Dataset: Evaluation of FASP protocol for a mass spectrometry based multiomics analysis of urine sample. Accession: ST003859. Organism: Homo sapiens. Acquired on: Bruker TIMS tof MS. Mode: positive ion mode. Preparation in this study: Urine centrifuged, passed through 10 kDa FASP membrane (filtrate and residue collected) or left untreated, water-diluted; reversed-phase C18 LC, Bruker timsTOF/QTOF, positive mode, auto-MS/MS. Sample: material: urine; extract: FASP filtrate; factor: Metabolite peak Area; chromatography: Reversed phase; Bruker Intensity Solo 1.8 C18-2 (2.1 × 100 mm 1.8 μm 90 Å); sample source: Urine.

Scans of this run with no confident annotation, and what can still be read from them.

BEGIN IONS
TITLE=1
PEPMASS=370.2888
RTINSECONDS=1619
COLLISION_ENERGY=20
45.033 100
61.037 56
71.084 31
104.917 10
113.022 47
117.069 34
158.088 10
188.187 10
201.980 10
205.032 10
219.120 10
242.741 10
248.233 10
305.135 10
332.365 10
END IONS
Best ion formula, uncertain: C21H40NO4+. A better scan would help confirm this. The spectrum may be mixed.
Annotated peaks: 117.069 C9H9+; 113.022 C5H5O3+; 71.084 C5H11+; 45.033 C2H5O+

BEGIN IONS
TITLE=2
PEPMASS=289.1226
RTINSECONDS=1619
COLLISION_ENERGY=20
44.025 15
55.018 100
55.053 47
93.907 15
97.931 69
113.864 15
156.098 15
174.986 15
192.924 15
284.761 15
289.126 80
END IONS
Fragments with one fitting formula: 55.053 C4H7+, 55.018 C3H3O+.

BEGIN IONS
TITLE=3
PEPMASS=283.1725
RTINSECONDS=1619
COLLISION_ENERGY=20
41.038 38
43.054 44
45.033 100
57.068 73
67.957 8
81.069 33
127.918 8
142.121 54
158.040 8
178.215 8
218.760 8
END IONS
Likely formula C12H26O7 ([M+H]+, ion C12H27O7+). A better scan would help confirm this. The spectrum may be mixed.
Annotated peaks: 81.069 C6H9+; 57.068 C4H9+; 45.033 C2H5O+; 43.054 C3H7+; 41.038 C3H5+
Ranked candidates for C12H26O7 [M+H]+: Hexaethylene glycol, OCCOCCOCCOCCOCCOCCO: 0.18; OCCOCC(CCO)(COCCO)COCCO: 0.08; something else: 0.74

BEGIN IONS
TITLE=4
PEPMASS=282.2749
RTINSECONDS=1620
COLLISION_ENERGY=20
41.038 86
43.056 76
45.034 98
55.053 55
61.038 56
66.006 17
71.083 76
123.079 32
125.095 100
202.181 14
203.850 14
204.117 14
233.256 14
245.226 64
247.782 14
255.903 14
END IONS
Ion formula C18H36NO+; adduct and structure open. A better scan would help confirm this.
Annotated peaks: 125.095 C8H13O+; 123.079 C8H11O+; 71.083 C5H11+; 55.053 C4H7+; 45.034 C2H5O+; 43.056 C3H7+; 41.038 C3H5+

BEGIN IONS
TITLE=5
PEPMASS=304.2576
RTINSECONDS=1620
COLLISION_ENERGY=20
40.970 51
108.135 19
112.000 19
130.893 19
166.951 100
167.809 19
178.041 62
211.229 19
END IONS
Best ion formula, uncertain: C18H35NNaO+. Another ion of the same compound would help confirm this. Much of the strong signal is not assigned to this ion.

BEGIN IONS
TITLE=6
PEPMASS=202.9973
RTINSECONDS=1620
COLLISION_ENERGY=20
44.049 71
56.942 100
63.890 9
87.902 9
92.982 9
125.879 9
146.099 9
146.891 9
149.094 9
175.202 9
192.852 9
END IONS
Reads as inorganic or metal-containing ion.

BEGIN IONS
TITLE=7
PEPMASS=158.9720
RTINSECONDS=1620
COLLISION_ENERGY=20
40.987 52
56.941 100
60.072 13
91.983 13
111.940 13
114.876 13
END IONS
Reads as inorganic or metal-containing ion.

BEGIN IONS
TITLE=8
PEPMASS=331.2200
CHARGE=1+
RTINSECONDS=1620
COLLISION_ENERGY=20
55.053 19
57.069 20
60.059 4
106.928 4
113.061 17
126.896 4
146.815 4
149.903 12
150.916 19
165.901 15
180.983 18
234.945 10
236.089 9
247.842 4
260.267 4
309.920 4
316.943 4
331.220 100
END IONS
Fragments with one fitting formula: 57.069 C4H9+, 55.053 C4H7+.
